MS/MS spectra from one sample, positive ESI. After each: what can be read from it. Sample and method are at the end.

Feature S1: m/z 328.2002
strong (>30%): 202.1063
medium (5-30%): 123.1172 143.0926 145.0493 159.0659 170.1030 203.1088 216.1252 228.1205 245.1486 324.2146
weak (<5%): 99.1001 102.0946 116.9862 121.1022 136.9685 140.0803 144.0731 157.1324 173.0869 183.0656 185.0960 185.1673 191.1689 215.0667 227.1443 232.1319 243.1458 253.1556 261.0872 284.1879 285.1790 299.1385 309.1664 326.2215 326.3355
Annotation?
Low-mass fragments fit 123.1172 C9H15+. Eluted at 206 s.

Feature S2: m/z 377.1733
strong (>30%): 159.0833 [C8H15OS+]
medium (5-30%): 99.0466 116.1074 [C6H14NO+] 122.0282 [C3H8NO2S+] 123.1209 126.0593 127.1146 142.1298 145.0516 146.0570 160.0892 163.0549 166.0495 [C8H8NO3+] 168.1402 178.0497 [C9H8NO3+] 188.0379 [C7H10NO3S+] 202.1072 [C9H16NO4+] 213.1272 [C15H17O+] 216.1227 [C10H18NO4+] 234.1127 [C13H16NO3+] 287.1371 331.2173
weak (<5%): 121.0899 142.0315 [C6H8NOS+] 144.0905 145.1001 161.0500 175.1626 177.0922 208.9194 232.0930 234.0468 246.1402 316.2148 327.1345 327.2444
Annotation?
Likely formula C16H28N2O6S ([M+H]+, ion C16H29N2O6S+). A better scan would help confirm this. Estimated probability 0.90. Eluted at 208 s.
Ranked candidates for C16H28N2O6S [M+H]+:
  CCCCCC(=O)CCSCC(NC(=O)CCC(N)C(=O)O)C(=O)O (in silico), p=0.17
  none of these, p=0.83

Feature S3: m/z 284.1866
strong (>30%): 145.0500 [C6H9O4+] 202.1074 [C9H16NO4+]
medium (5-30%): 99.0480 102.0931 123.1175 [C9H15+] 183.1140 184.1008 203.1113 227.1280 [C12H19O4+] 227.1458 228.1233 [C11H18NO4+] 245.1512
weak (<5%): 95.0849 98.0450 101.0262 109.0291 124.1221 125.0144 125.0963 127.0338 128.0370 143.0911 144.0668 146.0568 158.0648 159.0452 163.0792 168.1338 176.0168 185.1007 187.1120 195.0874 245.0863 251.1228 282.1919 282.2192
Which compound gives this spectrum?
The ion is C15H26NO4+. A better scan would help confirm this. Estimated probability 0.91. Eluted at 210 s.

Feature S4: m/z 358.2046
strong (>30%): 145.0336 202.1088 [C9H16NO4+] 238.1266 [C13H20NOS+] 266.1208 284.1316 [C14H22NO3S+] 340.1920
medium (5-30%): 95.0895 102.0903 107.0874 119.0873 121.1033 123.1187 132.0102 135.1183 [C10H15+] 145.1017 [C11H13+] 147.1157 159.0656 [C7H11O4+] 159.1179 [C12H15+] 161.1189 [C8H17O3+] 162.1263 163.1142 165.1288 [C11H17O+] 180.1400 [C11H18NO+] 186.0562 192.1358 194.1007 [C11H16NS+] 196.0938 196.1686 216.1241 [C10H18NO4+] 256.1393 258.1695 [C13H24NO4+] 267.1316 [C14H21NO2S+•] 285.1353 294.1898 [C17H28NOS+] 322.1845 [C18H28NO2S+] 341.1989
Identity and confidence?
Likely formula C18H31NO4S ([M+H]+, ion C18H32NO4S+). Estimated probability 0.88. Eluted at 211 s.

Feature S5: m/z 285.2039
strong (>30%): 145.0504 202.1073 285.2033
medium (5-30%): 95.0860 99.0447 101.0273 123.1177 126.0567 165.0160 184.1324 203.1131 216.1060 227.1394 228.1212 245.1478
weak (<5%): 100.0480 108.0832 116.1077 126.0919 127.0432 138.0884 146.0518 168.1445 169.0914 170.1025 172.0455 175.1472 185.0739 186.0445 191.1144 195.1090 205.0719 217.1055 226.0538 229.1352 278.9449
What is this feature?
No confident match or formula. Eluted at 212 s.

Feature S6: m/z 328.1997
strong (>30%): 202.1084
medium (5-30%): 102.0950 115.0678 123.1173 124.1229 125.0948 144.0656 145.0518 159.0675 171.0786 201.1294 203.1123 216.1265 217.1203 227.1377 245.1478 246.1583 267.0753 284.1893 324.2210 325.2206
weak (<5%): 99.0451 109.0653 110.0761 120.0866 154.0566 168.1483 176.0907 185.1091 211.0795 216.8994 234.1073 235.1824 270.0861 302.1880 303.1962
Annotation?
Low-mass fragments fit 123.1173 C9H15+. Eluted at 213 s.

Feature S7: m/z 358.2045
strong (>30%): 105.0734 [C5H13S+] 147.1173 [C11H15+] 162.1294 180.1385 [C11H18NO+] 201.1110 216.1241 [C10H18NO4+] 238.1265 [C13H20NOS+] 258.1703 [C13H24NO4+] 266.1260 284.1332 [C14H22NO3S+] 340.1942 [C18H30NO3S+]
medium (5-30%): 95.0880 102.0299 107.0879 123.1216 124.1210 132.0124 [C4H6NO2S+] 135.1193 145.0555 145.1043 [C8H17S+] 159.0657 [C7H11O4+] 159.1187 160.1158 [C8H18NS+] 161.1295 163.1126 [C11H15O+] 192.1376 195.0824 [C14H11O+] 202.1070 [C9H16NO4+] 210.0566 218.1415 220.1059 235.1523 [C15H23S+] 239.1336 [C10H23O4S+] 258.0284 294.1881 [C17H28NOS+] 341.1973
Best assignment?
Likely formula C18H31NO4S ([M+H]+, ion C18H32NO4S+). A better scan would help confirm this. Estimated probability 0.83. Eluted at 214 s.

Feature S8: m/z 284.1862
strong (>30%): 202.1084 [C9H16NO4+]
medium (5-30%): 102.0943 123.1196 145.0514 186.1009 203.1132 227.1412 228.1236 [C11H18NO4+] 245.1502
weak (<5%): 113.0569 143.0961 144.1073 145.1049 149.1296 153.0985 157.1180 169.0368 169.0927 187.1039 193.0667 204.1103 218.1359 229.1262 246.1483 253.1088 261.0945 271.1596 284.1844 [C15H26NO4+ precursor]
Which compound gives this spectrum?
Tentative composition C15H26NO4+. A better scan would help confirm this. Estimated probability 0.81. Eluted at 217 s.

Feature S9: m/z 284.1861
strong (>30%): 202.1067 [C9H16NO4+]
medium (5-30%): 102.0931 123.1165 [C9H15+] 140.1459 145.0501 [C6H9O4+] 203.1095 223.0961 228.1248 [C11H18NO4+] 245.1489 257.0748
weak (<5%): 95.0867 127.0359 134.0762 144.0682 146.0557 155.1467 160.1216 162.0690 172.0945 184.1123 184.1368 187.1125 188.0926 191.1000 200.1169 223.1477 226.0497 227.1399 235.0912 243.1487 254.1306 263.0633 264.1450 275.0840 282.2749 284.1889 [C15H26NO4+ precursor]
Identity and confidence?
Tentative composition C15H26NO4+. A better scan would help confirm this. Estimated probability 0.76. Eluted at 218 s.

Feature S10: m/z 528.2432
strong (>30%): 528.2432 [C24H35N5NaO7+ precursor]
medium (5-30%): 206.0895 222.0854 250.0796 301.1524 321.1545 [C13H22N4NaO4+] 398.1692
weak (<5%): 102.0929 109.1021 129.1012 163.0792 179.0795 [C7H12N2NaO2+] 180.0772 [C8H10N3O2+] 191.0416 [C4H7N4O5+] 192.0438 205.0602 218.0794 223.0889 236.1054 251.0817 251.1613 252.0891 285.1373 302.1562 311.1319 322.1568 345.1172 [C14H18N4NaO5+] 355.1572 356.1611 399.1793 400.1759 415.1964 468.2166 469.2020 510.2318 [C24H33N5NaO6+] 511.2091
Best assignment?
Likely formula C24H35N5O7 ([M+Na]+, ion C24H35N5NaO7+). Estimated probability 0.90. Eluted at 220 s.

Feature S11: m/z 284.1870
strong (>30%): 202.1089 [C9H16NO4+]
medium (5-30%): 123.1187 143.0950 145.0516 203.1111 227.1402 228.1229 [C11H18NO4+] 245.1497
weak (<5%): 95.0548 101.0249 102.0904 119.0893 124.1272 126.0455 127.0317 128.0613 133.1017 140.1451 148.9922 170.0804 184.0955 201.1290 203.1399 221.1517 224.1293 240.0606 243.0735 246.1531 268.0657
What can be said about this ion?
Tentative composition C15H26NO4+. A better scan would help confirm this. Estimated probability 0.77. Eluted at 221 s.

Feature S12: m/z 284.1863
strong (>30%): 145.0503 [C6H9O4+] 202.1075 [C9H16NO4+]
medium (5-30%): 102.0937 123.1179 [C9H15+] 192.1022 203.1114 227.1399 228.1235 [C11H18NO4+] 245.1502
weak (<5%): 95.0844 126.0585 127.0424 140.1444 143.0968 146.0480 147.0543 159.0678 169.0981 170.0877 184.0588 184.0952 186.1038 196.1115 204.1166 209.1332 217.0739 225.0148 227.0806 229.1279 241.0509 272.1895 282.2832 284.1839 [C15H26NO4+ precursor]
Which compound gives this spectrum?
Tentative composition C15H26NO4+. A better scan would help confirm this. Estimated probability 0.86. Eluted at 222 s.

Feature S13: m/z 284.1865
strong (>30%): 145.0508 [C6H9O4+] 202.1090 [C9H16NO4+]
medium (5-30%): 123.1180 [C9H15+] 159.1238 203.1116 227.1380 245.1509
weak (<5%): 102.0795 107.0848 108.0896 109.0415 111.0863 120.0831 126.0256 126.0569 135.0835 135.1169 139.1124 [C9H15O+] 143.0287 150.0089 162.0827 176.1505 185.1004 186.1080 201.1267 204.1068 217.1258 228.1256 243.1365 246.0533 248.8530 256.1467
Identity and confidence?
The ion is C15H26NO4+. A better scan would help confirm this. Estimated probability 0.92. Eluted at 224 s.

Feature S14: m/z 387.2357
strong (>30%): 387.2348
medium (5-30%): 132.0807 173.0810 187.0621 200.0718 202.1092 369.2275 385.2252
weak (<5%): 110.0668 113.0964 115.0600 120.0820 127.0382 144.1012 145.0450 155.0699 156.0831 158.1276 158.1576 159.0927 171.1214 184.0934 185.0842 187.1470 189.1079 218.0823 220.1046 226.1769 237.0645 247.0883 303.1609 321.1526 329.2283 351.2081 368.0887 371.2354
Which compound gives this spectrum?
Neutral losses: H2O to 369.2275. Low-mass fragments fit 132.0807 C9H10N+, 120.0820 C8H10N+. Commonly read as 120.0820 (phenylalanine immonium), though other structures fit. Eluted at 224 s.

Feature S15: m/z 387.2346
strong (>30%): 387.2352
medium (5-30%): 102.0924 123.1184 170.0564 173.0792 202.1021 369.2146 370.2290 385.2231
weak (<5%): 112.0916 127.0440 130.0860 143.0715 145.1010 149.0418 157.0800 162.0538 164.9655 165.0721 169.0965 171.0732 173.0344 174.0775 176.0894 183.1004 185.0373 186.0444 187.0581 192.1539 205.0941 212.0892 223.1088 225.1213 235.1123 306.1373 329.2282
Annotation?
The ion is C18H36NaO7+. A better scan would help confirm this. Eluted at 225 s.

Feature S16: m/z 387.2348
strong (>30%): 387.2352 [C18H36NaO7+ precursor]
medium (5-30%): 173.0790 [C6H14NaO4+] 369.2253 [C18H34NaO6+]
weak (<5%): 101.0244 102.0919 107.0873 109.0814 115.9620 123.1226 130.0908 145.0506 [C6H9O4+] 163.1511 175.0276 187.0569 188.0548 199.1179 202.1068 220.0494 237.1432 241.0703 242.0669 245.1523 261.1104 265.0628 268.1319 295.1652 312.1733 313.1535 324.2145 326.1227 329.2276 339.1515 351.2129 370.2281 371.2291 385.2271
What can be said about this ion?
Likely formula C18H36O7 ([M+Na]+, ion C18H36NaO7+). A better scan would help confirm this. Estimated probability 0.93. Eluted at 228 s.
Ranked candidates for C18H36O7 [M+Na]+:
  [(2R,3R,4R,5S)-2,3,4,5,6-pentahydroxyhexyl] dodecanoate, CCCCCCCCCCCC(=O)OCC(O)C(O)C(O)C(O)CO, p=0.14
  CCCCCCCCCCCC(=O)OC(CO)C(O)C(O)C(O)CO, p=0.13
  CCCCCCCCCCCC(=O)OC(C(O)CO)C(O)C(O)CO, p=0.05
  none of these, p=0.68

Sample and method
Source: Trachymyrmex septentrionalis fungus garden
Acquired on: maXis
Study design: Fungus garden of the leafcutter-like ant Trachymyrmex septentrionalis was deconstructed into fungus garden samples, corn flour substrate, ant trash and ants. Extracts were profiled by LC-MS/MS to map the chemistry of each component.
Run details: method: C18 reversed phase, ESI positive, maXis Q-TOF; material: fungus garden; extract: dichloromethane:methanol 2:1
Study: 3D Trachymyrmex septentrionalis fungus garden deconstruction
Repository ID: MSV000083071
